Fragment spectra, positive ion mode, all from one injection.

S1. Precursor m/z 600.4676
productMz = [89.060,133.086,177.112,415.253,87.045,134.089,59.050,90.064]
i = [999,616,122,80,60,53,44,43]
ion = ["C4H9O2+","C6H13O3+","C8H17O4+","C18H39O10+","C4H7O2+","","C3H7O+",""]
Result: [M+NH4]+ of C30H62O10; probably Polidocanol, CCCCCCCCCCCCOCCOCCOCCOCCOCCOCCOCCOCCOCCO or a near isomer. Estimated probability 0.84. Observed at 5.8 min.
Structure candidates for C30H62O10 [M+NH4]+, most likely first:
Polidocanol, CCCCCCCCCCCCOCCOCCOCCOCCOCCOCCOCCOCCOCCO: 0.84
not listed: 0.16

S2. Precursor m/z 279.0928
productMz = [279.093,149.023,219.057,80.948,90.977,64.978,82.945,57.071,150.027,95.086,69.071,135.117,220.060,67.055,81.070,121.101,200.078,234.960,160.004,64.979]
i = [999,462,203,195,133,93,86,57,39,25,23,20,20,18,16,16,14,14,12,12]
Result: The ion is C18H16OP+. Observed at 5.8 min.

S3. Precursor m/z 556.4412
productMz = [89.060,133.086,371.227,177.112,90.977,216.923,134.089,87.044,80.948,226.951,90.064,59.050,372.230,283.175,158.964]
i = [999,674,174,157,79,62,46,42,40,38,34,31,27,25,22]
ion = ["C4H9O2+","C6H13O3+","C16H35O9+","C8H17O4+","","","","C4H7O2+","","","","","","",""]
Result: [M+NH4]+ of C28H58O9; probably Octaethylene glycol monododecyl ether, CCCCCCCCCCCCOCCOCCOCCOCCOCCOCCOCCOCCO or a near isomer. Estimated probability 0.73. Observed at 5.8 min.
Structure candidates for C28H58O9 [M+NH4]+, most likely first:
Octaethylene glycol monododecyl ether, CCCCCCCCCCCCOCCOCCOCCOCCOCCOCCOCCOCCO: 0.73
not listed: 0.27

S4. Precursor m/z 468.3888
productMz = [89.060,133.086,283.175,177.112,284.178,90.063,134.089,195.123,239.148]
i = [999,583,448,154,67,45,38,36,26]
ion = ["","","C12H27O7+","","","","","",""]
Result: Likely formula C24H50O7 ([M+NH4]+, ion C24H54NO7+). Estimated probability 0.84. Observed at 5.9 min.
Structure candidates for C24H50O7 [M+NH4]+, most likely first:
Hexaethylene glycol monododecyl ether, CCCCCCCCCCCCOCCOCCOCCOCCOCCOCCO: 0.38
CCCCCCCCCCC(C)OCCOCCOCCOCCOCCOCCO (in silico): 0.05
not listed: 0.57

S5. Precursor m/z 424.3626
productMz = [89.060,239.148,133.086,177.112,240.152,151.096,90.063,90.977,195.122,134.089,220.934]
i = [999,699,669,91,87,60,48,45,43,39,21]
ion = ["","C10H23O6+","","","","C6H15O4+","","","C8H19O5+","",""]
Result: [M+NH4]+ of C22H46O6; probably Laureth-5, CCCCCCCCCCCCOCCOCCOCCOCCOCCO or a near isomer. Estimated probability 0.78. Observed at 5.9 min.
Structure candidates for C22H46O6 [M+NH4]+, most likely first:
Laureth-5, CCCCCCCCCCCCOCCOCCOCCOCCOCCO: 0.49
CCCCCCCCCCC(C)OCCOCCOCCOCCOCCO: 0.17
CCCCCCCCCC(CC)OCCOCCOCCOCCOCCO: 0.09
CCCCCCCC(CCCC)OCCOCCOCCOCCOCCO: 0.04
not listed: 0.21

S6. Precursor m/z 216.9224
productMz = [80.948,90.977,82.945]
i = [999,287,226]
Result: Reads as salt cluster ion (C2O2ClF3Na3+). Estimated probability 0.97. Observed at 5.9 min.

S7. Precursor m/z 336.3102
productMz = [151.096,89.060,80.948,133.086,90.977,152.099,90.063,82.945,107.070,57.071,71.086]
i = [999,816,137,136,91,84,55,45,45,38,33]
ion = ["C6H15O4+","","","","","","","","C4H11O3+","",""]
Result: [M+NH4]+ of C18H38O4; probably Triethylene Glycol Monododecyl Ether, CCCCCCCCCCCCOCCOCCOCCO or a near isomer. Estimated probability 0.78. Observed at 5.9 min.
Structure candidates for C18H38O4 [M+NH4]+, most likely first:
Triethylene Glycol Monododecyl Ether, CCCCCCCCCCCCOCCOCCOCCO: 0.78
2-[2-(2-dodecan-2-yloxyethoxy)ethoxy]ethanol, CCCCCCCCCCC(C)OCCOCCOCCO: 0.05
2-[2-(2-dodecan-3-yloxyethoxy)ethoxy]ethanol, CCCCCCCCCC(CC)OCCOCCOCCO: 0.04
not listed: 0.13

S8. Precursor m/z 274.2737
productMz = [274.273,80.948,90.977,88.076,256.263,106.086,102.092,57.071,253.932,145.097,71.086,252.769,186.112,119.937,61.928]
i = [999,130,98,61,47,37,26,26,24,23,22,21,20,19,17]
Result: The ion is C16H36NO2+. Observed at 5.9 min.

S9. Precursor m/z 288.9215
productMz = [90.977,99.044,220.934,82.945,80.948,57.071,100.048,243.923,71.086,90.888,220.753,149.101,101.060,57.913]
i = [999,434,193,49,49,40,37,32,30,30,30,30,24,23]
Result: Likely inorganic or metal-containing ion. Estimated probability 0.80. Observed at 5.9 min.

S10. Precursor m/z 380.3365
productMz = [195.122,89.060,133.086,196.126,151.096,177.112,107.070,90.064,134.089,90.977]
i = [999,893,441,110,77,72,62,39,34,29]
ion = ["C8H19O5+","","","","C6H15O4+","","C4H11O3+","","",""]
Result: Tentatively 3,6,9,12-Tetraoxatetracosan-1-ol, CCCCCCCCCCCCOCCOCCOCCOCCO or a related isomer (C20H42O5, [M+NH4]+). Estimated probability 0.69. Observed at 5.9 min.
Structure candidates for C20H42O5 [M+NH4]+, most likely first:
3,6,9,12-Tetraoxatetracosan-1-ol, CCCCCCCCCCCCOCCOCCOCCOCCO: 0.69
2-[2-[2-(2-dodecan-2-yloxyethoxy)ethoxy]ethoxy]ethanol, CCCCCCCCCCC(C)OCCOCCOCCOCCO: 0.09
2-[2-[2-(2-dodecan-3-yloxyethoxy)ethoxy]ethoxy]ethanol, CCCCCCCCCC(CC)OCCOCCOCCOCCO: 0.06
not listed: 0.16

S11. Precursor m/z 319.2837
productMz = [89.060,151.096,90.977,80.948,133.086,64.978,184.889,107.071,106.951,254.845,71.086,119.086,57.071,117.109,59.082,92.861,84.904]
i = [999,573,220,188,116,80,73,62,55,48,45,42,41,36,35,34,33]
ion = ["","C6H15O4+","","","","","","C4H11O3+","","","C5H11+","C9H11+","C4H9+","","","",""]
Result: [M+H]+ of C18H38O4; probably Triethylene Glycol Monododecyl Ether, CCCCCCCCCCCCOCCOCCOCCO or a near isomer. Estimated probability 0.78. Observed at 5.9 min.
Structure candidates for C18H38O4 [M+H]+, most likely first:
Triethylene Glycol Monododecyl Ether, CCCCCCCCCCCCOCCOCCOCCO: 0.78
not listed: 0.22

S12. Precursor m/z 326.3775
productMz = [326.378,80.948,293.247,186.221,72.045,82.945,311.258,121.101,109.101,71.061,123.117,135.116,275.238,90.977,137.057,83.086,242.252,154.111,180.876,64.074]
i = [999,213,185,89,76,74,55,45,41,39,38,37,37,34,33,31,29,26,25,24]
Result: Small ions: 123.117 C9H15+, 121.101 C9H13+, 109.101 C8H13+, 83.086 C6H11+. Observed at 6.0 min.

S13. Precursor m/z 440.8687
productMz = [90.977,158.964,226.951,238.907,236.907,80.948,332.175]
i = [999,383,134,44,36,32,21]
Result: Likely inorganic or metal-containing ion. Estimated probability 0.80. Observed at 6.0 min.

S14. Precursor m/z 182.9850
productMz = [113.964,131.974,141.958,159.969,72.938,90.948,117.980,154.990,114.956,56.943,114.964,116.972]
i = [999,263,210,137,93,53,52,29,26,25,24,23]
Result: Likely inorganic or metal-containing ion. Estimated probability 0.80. Observed at 6.0 min.

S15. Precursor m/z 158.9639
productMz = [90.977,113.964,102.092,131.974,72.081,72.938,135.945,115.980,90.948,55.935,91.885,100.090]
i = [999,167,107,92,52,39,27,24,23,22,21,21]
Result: Likely inorganic or metal-containing ion. Estimated probability 0.80. Observed at 6.0 min.

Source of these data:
Organism: Homo sapiens
MS platform: Q Exactive
Sample metadata: material: blood plasma
Title: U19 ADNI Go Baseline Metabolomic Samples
Keywords: plasma
